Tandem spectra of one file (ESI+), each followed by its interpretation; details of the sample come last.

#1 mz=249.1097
# abundant (> 50 %)
249.110 [C12H18NaO4+ precursor]
# less abundant (15–50 %)
59.049 [C3H7O+]
# low abundance (≤ 15 %)
93.070 [C7H9+],121.101,123.044 [C7H7O2+],137.060 [C8H9O2+],161.096 [C11H13O+],203.107,217.251,231.138
Annotation: C12H18NaO4+; most likely C12H18O4 as [M+Na]+. No structure assigned. It comes off at 14.8 min.

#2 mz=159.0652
# abundant (> 50 %)
95.086,159.065 [C7H11O4+ precursor]
# less abundant (15–50 %)
57.034 [C3H5O+],81.070 [C6H9+],89.060 [C4H9O2+],99.081,113.096,131.086,141.091,141.127
Annotation: C7H11O4+; most likely C7H10O4 as [M+H]+. No structure assigned. It comes off at 14.8 min.

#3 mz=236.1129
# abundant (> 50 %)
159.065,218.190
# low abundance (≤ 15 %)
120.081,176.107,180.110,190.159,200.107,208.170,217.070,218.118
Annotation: The ion is C9H18NO6+. This scan alone may not settle the call. It comes off at 14.8 min.

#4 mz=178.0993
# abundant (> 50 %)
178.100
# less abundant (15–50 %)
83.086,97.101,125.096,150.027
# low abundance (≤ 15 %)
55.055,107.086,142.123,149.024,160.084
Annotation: The ion is C8H17ClNO+. This scan alone may not settle the call. It comes off at 14.9 min.

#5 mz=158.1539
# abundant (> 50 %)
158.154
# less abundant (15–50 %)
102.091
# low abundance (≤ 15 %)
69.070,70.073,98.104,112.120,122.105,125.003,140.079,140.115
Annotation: C9H20NO+; most likely C9H19NO as [M+H]+. No structure assigned. It comes off at 14.9 min.

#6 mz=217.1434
# abundant (> 50 %)
139.112 [C9H15O+],155.070 [C8H11O3+],173.081 [C8H13O4+],185.117 [C10H17O3+]
# less abundant (15–50 %)
69.070 [C5H9+],71.049 [C4H7O+],111.044 [C6H7O2+],111.117 [C8H15+],121.101,149.096 [C10H13O+]
Annotation: Tentatively 10-Methoxy-10-oxodecanoic acid, COC(=O)CCCCCCCCC(=O)O or a related isomer (C11H20O4, [M+H]+). It comes off at 14.9 min.
Ranked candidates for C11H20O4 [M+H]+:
  10-Methoxy-10-oxodecanoic acid, COC(=O)CCCCCCCCC(=O)O: 13%
  Undecanedioic acid, O=C(O)CCCCCCCCCC(=O)O: 5%
  not listed: 82%

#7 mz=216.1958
# abundant (> 50 %)
153.127 [C10H17O+],163.148 [C12H19+],181.122,199.133
# less abundant (15–50 %)
83.086 [C6H11+],95.086 [C7H11+],135.117 [C10H15+],163.112,181.159 [C12H21O+],198.185 [C12H24NO+]
Annotation: C12H26NO2+; most likely C12H22O2 as [M+NH4]+. No structure assigned. It comes off at 14.9 min.

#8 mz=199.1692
# abundant (> 50 %)
135.117 [C10H15+],153.128 [C10H17O+],181.122
# less abundant (15–50 %)
69.070 [C5H9+],95.086 [C7H11+],107.086 [C8H11+],109.101 [C8H13+],111.117 [C8H15+],125.060,163.112
Annotation: C12H23O2+; most likely C12H22O2 as [M+H]+. No structure assigned. It comes off at 14.9 min.

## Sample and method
Listed for the study as a whole: Synechococcus, environmental samples
Instrument: Q Exactive HF
Preparation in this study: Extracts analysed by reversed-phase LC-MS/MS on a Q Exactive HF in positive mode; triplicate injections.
Method: positive mode LC-MS/MS, Q Exactive HF
Material: algae extract
Title: DOM Interlab-LCMS 2021 - Lab24
Keywords: InterLab Study, DOM
Accession: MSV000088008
